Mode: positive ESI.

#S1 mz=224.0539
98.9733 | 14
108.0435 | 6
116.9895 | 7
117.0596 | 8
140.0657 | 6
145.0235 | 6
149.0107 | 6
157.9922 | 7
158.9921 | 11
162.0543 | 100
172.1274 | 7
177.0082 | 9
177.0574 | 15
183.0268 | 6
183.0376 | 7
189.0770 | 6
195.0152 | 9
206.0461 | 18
C10H10NO5+; most likely C10H9NO5 as [M+H]+. No structure assigned. This scan alone may not settle the call. tR 63 s.
Ranked candidates for C10H9NO5 [M+H]+: 2,3-dihydro-3,5-dihydroxy-2-oxo-3-indoleacetic acid, O=C(O)CC1(O)C(=O)Nc2ccc(O)cc21 32%; 3-(2-carboxyethanimidoyl)-2-hydroxybenzoic acid, N=C(CC(=O)O)c1cccc(C(=O)O)c1O 3%; other 65%
Annotated peaks: 108.0435: C6H6NO+; 162.0543: C9H8NO2+ loss of CH2O3

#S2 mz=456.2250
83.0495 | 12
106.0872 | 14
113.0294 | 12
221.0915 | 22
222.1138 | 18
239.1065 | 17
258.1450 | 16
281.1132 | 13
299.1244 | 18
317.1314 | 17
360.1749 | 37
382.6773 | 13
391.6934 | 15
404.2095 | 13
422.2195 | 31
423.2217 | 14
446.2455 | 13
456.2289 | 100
Low-mass fragments fit 83.0495 C5H7O+. No formula scored well. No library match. tR 46 s.

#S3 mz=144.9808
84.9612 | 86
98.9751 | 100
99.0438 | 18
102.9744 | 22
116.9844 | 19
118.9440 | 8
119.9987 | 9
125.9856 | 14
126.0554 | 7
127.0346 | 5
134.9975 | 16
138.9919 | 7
Reads as inorganic or metal-containing ion. tR 80 s.

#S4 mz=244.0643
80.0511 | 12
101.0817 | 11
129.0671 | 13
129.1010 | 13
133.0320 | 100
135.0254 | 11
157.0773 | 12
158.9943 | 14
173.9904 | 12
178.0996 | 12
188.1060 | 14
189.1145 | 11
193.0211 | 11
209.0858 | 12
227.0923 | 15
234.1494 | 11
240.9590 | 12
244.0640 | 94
No formula scored well. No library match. tR 113 s.

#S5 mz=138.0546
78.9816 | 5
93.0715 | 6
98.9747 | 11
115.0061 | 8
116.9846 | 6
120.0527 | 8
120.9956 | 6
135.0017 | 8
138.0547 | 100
Best ion formula, uncertain: C7H8NO2+. tR 90 s.

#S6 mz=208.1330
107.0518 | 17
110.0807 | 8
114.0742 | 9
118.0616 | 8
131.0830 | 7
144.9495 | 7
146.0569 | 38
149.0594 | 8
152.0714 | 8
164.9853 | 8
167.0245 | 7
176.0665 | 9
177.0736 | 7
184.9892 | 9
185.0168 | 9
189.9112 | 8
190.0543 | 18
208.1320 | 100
Best ion formula, uncertain: C12H18NO2+. tR 101 s.

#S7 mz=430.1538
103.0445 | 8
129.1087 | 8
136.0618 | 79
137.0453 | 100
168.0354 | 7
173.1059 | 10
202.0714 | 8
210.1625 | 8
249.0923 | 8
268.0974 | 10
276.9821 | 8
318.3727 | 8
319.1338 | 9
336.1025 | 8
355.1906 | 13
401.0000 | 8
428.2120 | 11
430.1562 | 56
No formula scored well. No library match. tR 92 s.

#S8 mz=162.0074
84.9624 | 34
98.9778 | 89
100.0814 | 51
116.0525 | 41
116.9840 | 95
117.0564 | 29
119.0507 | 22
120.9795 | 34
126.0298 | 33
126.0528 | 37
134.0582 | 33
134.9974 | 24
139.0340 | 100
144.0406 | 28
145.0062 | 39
Neutral losses: HCN to 134.9974, HCl to 126.0298. No formula scored well. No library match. tR 59 s.

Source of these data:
Species: Mus musculus
Acquired on: maXis
Preparation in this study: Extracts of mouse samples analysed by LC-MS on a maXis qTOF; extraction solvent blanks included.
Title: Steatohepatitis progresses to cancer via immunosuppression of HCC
